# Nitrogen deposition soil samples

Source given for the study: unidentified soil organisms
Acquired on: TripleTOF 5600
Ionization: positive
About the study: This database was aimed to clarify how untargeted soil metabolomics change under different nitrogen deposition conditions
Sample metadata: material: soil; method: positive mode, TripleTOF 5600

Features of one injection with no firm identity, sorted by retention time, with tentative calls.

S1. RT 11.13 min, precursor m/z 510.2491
91.0543 17 C7H7+
105.0705 33 C8H9+
107.0507 82 C7H7O+
119.0505 24 C8H7O+
121.0660 22 C8H9O+
133.0655 100 C9H9O+
145.0649 82 C10H9O+
147.0785 33
159.0812 38 C11H11O+
163.0752 87 C10H11O2+
171.0836 19
177.0853 23
181.0858 34 C10H13O3+
193.0912 31
225.1060 17
343.1534 34 C20H23O5+
475.2190 22
510.2537 36 C29H36NO7+ (precursor)
Call: Best ion formula, uncertain: C29H36NO7+.

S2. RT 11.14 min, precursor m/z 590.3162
111.0483 7
155.0703 11 C8H11O3+
165.0975 6
173.0802 18 C8H13O4+
201.1123 10 C10H17O4+
291.2299 13 C19H31O2+
373.1891 39 C18H29O8+
447.2681 18
573.2697 21
573.2960 100 C28H45O12+
573.3829 16
573.4020 8
573.4176 13
573.4874 26
590.3104 28
Call: Likely formula C28H44O12 ([M+NH4]+, ion C28H48NO12+).
Structure candidates for C28H44O12 [M+NH4]+, most likely first: O=C1CCCCC(=O)OCCCCOC(=O)CCC(=O)OCCCCOC(=O)CCCCC(=O)OCCCCO1 (in silico), p=0.11; none of these, p=0.89

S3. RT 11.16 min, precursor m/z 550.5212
94.0644 9 C6H8N+
95.0840 9
149.1340 12 C11H17+
247.2422 4
250.2439 8
262.2488 41
262.2654 8
264.2648 23
270.2725 4
276.2680 94 C19H34N+
278.2822 28
352.3080 18
532.4857 56
532.5089 100 C35H66NO2+
Call: Likely formula C35H67NO3 ([M+H]+, ion C35H68NO3+).

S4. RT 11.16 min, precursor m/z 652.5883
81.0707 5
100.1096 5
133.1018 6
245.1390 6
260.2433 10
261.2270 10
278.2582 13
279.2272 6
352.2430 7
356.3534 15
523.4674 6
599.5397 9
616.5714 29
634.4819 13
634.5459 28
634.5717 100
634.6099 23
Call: Best ion formula, uncertain: C40H78NO5+.

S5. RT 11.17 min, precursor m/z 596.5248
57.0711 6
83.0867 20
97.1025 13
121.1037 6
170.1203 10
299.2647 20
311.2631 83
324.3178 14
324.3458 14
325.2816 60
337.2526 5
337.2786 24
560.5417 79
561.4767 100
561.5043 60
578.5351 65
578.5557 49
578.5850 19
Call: Best ion formula, uncertain: C36H70NO5+.

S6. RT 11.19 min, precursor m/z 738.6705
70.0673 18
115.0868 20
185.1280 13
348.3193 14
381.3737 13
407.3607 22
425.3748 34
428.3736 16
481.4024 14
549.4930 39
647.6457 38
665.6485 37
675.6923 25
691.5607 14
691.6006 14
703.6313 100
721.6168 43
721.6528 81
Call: Losses from the precursor: H2O + NH3 to 703.6313. Small ions: 115.0868 C5H11N2O+. Formula: undetermined. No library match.

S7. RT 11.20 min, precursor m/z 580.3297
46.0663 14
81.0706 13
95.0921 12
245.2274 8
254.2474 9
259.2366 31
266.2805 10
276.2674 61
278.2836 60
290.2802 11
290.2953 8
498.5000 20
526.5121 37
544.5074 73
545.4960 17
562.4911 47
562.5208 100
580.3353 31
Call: Small ions: 81.0706 C6H9+, 46.0663 C2H8N+. Formula: undetermined. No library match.

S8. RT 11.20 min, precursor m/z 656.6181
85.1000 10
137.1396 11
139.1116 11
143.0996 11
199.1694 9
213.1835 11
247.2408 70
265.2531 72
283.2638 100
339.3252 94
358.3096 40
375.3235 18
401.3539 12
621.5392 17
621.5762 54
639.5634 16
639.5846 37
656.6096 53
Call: Candidate ion formulas, none certain: C40H82NO5+, score 0.69. Top candidate: [M+NH4]+ of C40H78O5. Under C40H82NO5+: fragments: 358.3096 C24H40NO+, 339.3252 C22H43O2+, 283.2638 C18H35O2+, 265.2531 C18H33O+, 247.2408 C18H31+, 213.1835 C13H25O2+, 199.1694 C12H23O2+, 139.1116 C9H15O+, 85.1000 C6H13+. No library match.

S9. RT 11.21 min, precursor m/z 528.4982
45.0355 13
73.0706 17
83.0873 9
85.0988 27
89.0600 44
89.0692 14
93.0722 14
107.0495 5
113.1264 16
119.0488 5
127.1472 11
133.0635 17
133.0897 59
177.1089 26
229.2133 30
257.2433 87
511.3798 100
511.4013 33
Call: Small ions: 127.1472 C9H19+, 89.0600 C4H9O2+. Formula: undetermined. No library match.

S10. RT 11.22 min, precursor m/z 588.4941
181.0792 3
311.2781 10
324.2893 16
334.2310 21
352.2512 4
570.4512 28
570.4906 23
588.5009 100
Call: Best ion formula, uncertain: C35H67NNaO4+. This ion alone may not settle the call.

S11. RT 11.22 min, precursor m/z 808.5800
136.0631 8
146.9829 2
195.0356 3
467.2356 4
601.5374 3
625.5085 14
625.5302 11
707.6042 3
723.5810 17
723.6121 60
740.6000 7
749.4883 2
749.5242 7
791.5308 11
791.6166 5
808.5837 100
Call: Best ion formula, uncertain: C44H84NNaO8P+. This ion alone may not settle the call.

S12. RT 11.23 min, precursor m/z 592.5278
81.0681 15
109.1022 13 C8H13+
276.2675 90 C19H34N+
280.2615 70 C18H34NO+
290.2958 16
298.3037 14
388.3667 24
394.3226 16
526.4880 28 C32H64NO4+
538.4831 25 C33H64NO4+
538.5046 23 C37H64NO+
548.5566 13
556.4985 54
566.5297 13
566.5492 32
574.4925 19
574.5250 100 C37H68NO3+
592.5271 48 C37H70NO4+ (precursor)
Call: Probably Cer 37:3;O3, C37H69NO4, as [M+H]+. This scan alone may not settle the call.

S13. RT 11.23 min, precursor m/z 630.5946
89.0612 4
105.0701 12 C8H9+
107.0488 3
133.0797 7
358.3094 100 C24H40NO+
358.3413 3
375.3397 33 C24H43N2O+
386.3423 8 C26H44NO+
403.3727 6 C26H47N2O+
595.4982 8
606.5238 33
613.4250 8
613.4573 16
613.5410 29
613.5717 68 C40H73N2O2+
Call: Tentatively CCCCCCCCCCCCCCCC(=O)NCc1cccc(CNC(=O)CCCCCCCCCCCCCCC)c1 or a related isomer (C40H72N2O2, [M+NH4]+).
Structure candidates for C40H72N2O2 [M+NH4]+, most likely first: CCCCCCCCCCCCCCCC(=O)NCc1cccc(CNC(=O)CCCCCCCCCCCCCCC)c1, p=0.65; none of these, p=0.35

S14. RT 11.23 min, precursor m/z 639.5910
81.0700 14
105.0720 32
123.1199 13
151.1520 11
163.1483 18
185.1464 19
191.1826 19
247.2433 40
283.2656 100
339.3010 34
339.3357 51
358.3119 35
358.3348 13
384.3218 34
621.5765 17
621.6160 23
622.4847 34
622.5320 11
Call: Best ion formula, uncertain: C40H79O5+.

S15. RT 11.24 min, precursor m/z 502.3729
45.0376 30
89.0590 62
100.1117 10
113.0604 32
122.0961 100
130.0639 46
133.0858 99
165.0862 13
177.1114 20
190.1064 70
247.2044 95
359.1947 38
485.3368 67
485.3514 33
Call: Small ions: 100.1117 C6H14N+, 89.0590 C4H9O2+. Candidate ion formulas, none certain: C27H52NO7+, score 0.37. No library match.

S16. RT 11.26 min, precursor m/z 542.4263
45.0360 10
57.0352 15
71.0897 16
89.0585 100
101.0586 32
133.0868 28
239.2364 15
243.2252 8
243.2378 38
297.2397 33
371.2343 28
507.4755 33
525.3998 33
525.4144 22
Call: Losses from the precursor: NH3 to 525.3998. Small ions: 89.0585 C4H9O2+. Formula: undetermined. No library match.

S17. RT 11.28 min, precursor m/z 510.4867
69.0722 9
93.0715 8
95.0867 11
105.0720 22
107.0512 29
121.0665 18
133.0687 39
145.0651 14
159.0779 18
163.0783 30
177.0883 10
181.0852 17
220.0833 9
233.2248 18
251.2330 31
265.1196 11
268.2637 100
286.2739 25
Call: The ion is C32H64NO3+. This scan alone may not settle the call.

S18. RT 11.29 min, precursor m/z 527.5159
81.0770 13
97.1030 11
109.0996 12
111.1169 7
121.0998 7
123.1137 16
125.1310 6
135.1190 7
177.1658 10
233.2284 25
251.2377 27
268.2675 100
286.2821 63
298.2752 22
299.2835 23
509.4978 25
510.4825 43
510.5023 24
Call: Best ion formula, uncertain: C32H67N2O3+. This scan alone may not settle the call.

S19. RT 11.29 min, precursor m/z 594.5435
96.0824 4
105.0706 5 C8H9+
119.0866 5 C9H11+
133.1041 4
135.1218 4
273.2576 11 C20H33+
286.2769 24 C17H36NO2+
290.2841 100 C20H36N+
291.2768 7
352.3214 5 C22H42NO2+
355.3795 9
364.3122 3
382.3264 7
546.5178 6
558.5242 27 C37H68NO2+
576.5369 95 C37H70NO3+
576.5690 9
577.5290 4
Call: Probably Cer 37:2;O3, C37H71NO4, as [M+H]+.

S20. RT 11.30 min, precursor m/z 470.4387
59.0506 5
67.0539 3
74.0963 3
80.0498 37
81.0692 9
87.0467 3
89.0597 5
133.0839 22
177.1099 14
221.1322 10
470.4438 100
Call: Small ions: 89.0597 C4H9O2+, 80.0498 C5H6N+, 74.0963 C4H12N+, 59.0506 C3H7O+. Formula: undetermined. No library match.

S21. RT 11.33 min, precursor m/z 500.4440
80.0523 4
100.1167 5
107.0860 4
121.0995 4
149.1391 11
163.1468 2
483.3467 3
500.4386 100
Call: Small ions: 149.1391 C5H17N4O+, 107.0860 C8H11+. Formula: undetermined. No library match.

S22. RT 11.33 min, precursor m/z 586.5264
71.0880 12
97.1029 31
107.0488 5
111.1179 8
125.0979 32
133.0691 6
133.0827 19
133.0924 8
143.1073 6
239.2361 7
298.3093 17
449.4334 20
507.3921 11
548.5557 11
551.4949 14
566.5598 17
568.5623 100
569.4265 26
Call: Best ion formula, uncertain: C35H70NO5+. What was isolated is the M+2 isotope of that ion.

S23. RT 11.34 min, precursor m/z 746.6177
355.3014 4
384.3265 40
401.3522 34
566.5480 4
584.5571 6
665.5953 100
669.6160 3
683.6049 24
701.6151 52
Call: Candidate ion formulas, none certain: C41H85N3O6P+, score 0.13. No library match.

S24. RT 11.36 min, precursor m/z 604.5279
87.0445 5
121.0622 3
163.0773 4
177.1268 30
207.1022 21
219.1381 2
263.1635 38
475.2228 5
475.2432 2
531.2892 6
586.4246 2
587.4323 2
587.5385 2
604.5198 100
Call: Small ions: 87.0445 C4H7O2+. Candidate ion formulas, none certain: C38H70NO4+, score 0.33. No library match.

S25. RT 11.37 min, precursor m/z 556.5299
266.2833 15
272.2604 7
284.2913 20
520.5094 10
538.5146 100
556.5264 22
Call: Best ion formula, uncertain: C34H70NO4+. This ion alone may not settle the call.
